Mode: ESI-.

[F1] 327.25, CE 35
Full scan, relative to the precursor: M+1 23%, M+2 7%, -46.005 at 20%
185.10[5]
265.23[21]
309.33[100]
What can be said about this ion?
Tentative composition C19H35O4-. This spectrum alone may not be enough to confirm it. RT 87.8 min.

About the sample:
Acquired on: LTQ-FT (Thermo Fisher Scientific)
Run details: a blank or control run
Dataset: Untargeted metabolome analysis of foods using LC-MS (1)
